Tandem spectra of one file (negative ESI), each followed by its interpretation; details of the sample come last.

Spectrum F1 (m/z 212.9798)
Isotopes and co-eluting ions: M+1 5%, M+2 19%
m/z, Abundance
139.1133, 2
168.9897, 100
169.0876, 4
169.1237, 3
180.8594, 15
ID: [M-H]- of C4HF7O2; best candidate, uncertain: PFBA, O=C(O)C(F)(F)C(F)(F)C(F)(F)F. Class: Alkyl halides. Estimated probability 0.58. Elutes at 676 s. Collision energy 28.
Possible structures for C4HF7O2 [M-H]- (probability): 0.58 PFBA, O=C(O)C(F)(F)C(F)(F)C(F)(F)F | 0.42 other
Peaks: 168.9897: C3F7- (CO2 lost)

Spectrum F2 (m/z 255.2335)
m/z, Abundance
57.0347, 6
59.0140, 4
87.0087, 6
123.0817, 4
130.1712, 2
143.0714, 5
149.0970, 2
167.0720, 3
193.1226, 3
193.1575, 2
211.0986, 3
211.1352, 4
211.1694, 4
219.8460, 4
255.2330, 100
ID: The ion is C16H31O2-. This scan alone may not settle the call. The spectrum may be mixed. Elutes at 677 s. Collision energy 28.

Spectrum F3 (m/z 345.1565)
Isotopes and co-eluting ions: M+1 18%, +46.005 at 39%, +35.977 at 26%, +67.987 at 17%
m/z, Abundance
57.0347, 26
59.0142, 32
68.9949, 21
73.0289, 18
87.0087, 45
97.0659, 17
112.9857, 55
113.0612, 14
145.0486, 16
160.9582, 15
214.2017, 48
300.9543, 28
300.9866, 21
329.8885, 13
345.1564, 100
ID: Best ion formula, uncertain: C16H25O8-. This spectrum alone may not be enough to confirm it. Elutes at 677 s. Collision energy 28.

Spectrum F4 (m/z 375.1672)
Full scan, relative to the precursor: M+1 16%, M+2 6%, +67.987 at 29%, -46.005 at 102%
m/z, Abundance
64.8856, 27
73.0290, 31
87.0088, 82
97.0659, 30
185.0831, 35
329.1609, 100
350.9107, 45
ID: Best ion formula, uncertain: C17H27O9-. Estimated probability 0.83. Elutes at 678 s. Collision energy 28.
Peaks: 329.1609: C16H25O7- (CH2O2 lost) | 185.0831: C9H13O4- (C8H14O5 lost) | 97.0659: C6H9O- | 87.0088: C3H3O3- | 73.0290: C3H5O2-

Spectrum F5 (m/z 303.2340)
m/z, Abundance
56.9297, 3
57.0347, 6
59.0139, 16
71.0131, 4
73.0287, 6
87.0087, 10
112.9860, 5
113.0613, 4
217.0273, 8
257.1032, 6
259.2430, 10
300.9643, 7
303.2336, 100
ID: A weak lead: FA 20:4, C20H32O2, [M-H]-. This scan alone may not settle the call. Estimated probability 0.56. The spectrum may be mixed. Elutes at 679 s. Collision energy 28.
Peaks: 303.2336: C20H31O2- (precursor) | 259.2430: C19H31- (CO2 lost) | 113.0613: C6H9O2- (C14H22 lost) | 73.0287: C3H5O2- | 71.0131: C3H3O2- | 59.0139: C2H3O2- | 57.0347: C3H5O-

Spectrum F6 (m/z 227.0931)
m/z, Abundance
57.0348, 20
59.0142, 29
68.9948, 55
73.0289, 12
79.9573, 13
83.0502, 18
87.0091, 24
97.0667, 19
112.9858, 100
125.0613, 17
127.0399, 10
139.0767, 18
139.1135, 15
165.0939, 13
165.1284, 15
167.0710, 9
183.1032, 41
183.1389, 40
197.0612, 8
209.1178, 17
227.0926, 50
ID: Best ion formula, uncertain: C11H15O5-. The spectrum may be mixed. Elutes at 679 s. Collision energy 28.

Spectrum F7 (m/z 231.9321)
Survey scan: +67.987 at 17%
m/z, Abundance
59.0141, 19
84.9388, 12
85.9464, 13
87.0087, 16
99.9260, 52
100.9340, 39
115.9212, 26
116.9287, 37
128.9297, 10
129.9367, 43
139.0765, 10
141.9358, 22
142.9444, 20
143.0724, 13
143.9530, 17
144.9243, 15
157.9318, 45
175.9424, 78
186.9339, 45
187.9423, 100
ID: Reads as inorganic or metal-containing ion. Estimated probability 0.80. Elutes at 680 s. Collision energy 28.

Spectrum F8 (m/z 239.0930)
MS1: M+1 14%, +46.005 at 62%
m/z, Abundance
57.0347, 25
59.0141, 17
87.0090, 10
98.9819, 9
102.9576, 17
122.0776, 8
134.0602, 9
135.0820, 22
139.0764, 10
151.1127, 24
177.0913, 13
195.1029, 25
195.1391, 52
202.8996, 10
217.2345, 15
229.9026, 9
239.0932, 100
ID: The ion is C12H15O5-. This scan alone may not settle the call. Elutes at 681 s. Collision energy 28.

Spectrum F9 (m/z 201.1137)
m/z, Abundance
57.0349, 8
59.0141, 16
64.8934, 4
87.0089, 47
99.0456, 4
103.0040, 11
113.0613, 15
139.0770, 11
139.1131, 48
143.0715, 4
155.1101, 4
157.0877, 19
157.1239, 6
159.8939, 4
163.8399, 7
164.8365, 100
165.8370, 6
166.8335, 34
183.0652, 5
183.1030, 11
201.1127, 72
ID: The ion is C10H17O4-. Estimated probability 0.97. The spectrum may be mixed. Elutes at 682 s. Collision energy 28.
Peaks: 201.1127: C10H17O4- (precursor) | 183.1030: C10H15O3- (H2O lost) | 157.1239: C9H17O2- (CO2 lost) | 157.0877: C8H13O3- (C2H4O lost) | 143.0715: C7H11O3- (C3H6O lost) | 139.1131: C9H15O- (CH2O3 lost) | 139.0770: C8H11O2- (C2H6O2 lost) | 113.0613: C6H9O2- (C4H8O2 lost) | 103.0040: C3H3O4- (C7H14 lost) | 99.0456: C5H7O2- (C5H10O2 lost) | 87.0089: C3H3O3- (C7H14O lost) | 59.0141: C2H3O2- (C8H14O2 lost) | 57.0349: C3H5O- (C7H12O3 lost)

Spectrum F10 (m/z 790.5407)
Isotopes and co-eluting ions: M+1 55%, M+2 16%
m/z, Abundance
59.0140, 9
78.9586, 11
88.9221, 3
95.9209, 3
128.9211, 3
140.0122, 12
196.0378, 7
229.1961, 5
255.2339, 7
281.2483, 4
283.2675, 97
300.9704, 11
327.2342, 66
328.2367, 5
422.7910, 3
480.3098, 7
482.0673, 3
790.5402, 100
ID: The ion is C45H77NO8P-. Elutes at 682 s. Collision energy 28.

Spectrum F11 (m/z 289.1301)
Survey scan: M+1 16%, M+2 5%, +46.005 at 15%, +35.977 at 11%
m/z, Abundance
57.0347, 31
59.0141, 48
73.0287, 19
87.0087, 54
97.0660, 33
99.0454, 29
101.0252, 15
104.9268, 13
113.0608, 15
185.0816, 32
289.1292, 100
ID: Best ion formula, uncertain: C13H21O7-. Estimated probability 0.73. Elutes at 683 s. Collision energy 28.
Peaks: 289.1292: C13H21O7- (precursor) | 185.0816: C9H13O4- (C4H8O3 lost) | 113.0608: C6H9O2- (C7H12O5 lost) | 101.0252: C4H5O3- (C9H16O4 lost) | 99.0454: C5H7O2- (C8H14O5 lost) | 97.0660: C6H9O- (C7H12O6 lost) | 87.0087: C3H3O3- | 73.0287: C3H5O2- | 59.0141: C2H3O2- | 57.0347: C3H5O-

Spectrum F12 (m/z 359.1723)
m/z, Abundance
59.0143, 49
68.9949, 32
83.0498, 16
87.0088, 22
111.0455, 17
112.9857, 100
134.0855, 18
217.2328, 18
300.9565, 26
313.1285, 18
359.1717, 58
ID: By mass alone: 111.0455 C6H7O2-, 87.0088 C3H3O3-, 59.0143 C2H3O2-. No formula scored well. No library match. The spectrum may be mixed. Elutes at 683 s. Collision energy 28.

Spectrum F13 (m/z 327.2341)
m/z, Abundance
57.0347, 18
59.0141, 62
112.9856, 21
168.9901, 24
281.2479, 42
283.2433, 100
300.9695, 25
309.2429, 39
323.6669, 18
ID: Best ion formula, uncertain: C22H31O2-. Class: Fatty Acyls. May be an in-source fragment. Estimated probability 0.87. The spectrum may be mixed. Elutes at 683 s. Collision energy 28.
Peaks: 283.2433: C21H31- (CO2 lost) | 59.0141: C2H3O2- | 57.0347: C3H5O-

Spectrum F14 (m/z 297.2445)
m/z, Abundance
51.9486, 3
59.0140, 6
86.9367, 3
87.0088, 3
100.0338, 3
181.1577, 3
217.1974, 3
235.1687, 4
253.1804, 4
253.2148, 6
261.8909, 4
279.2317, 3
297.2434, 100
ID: Best ion formula, uncertain: C18H33O3-. The spectrum may be mixed. Elutes at 683 s. Collision energy 28.

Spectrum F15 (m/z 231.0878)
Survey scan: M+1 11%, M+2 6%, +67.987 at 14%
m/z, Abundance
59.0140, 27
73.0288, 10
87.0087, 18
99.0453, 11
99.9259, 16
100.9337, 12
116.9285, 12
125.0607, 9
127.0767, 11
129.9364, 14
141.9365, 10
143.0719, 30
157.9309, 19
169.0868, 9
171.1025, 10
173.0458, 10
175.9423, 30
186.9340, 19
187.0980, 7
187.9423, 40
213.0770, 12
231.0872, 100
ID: The ion is C10H15O6-. Elutes at 684 s. Collision energy 28.

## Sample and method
Species: Mus musculus
Mass spectrometer: Thermo Q Exactive HF hybrid Orbitrap
Medium: standard chow diet
Material: liver
Study: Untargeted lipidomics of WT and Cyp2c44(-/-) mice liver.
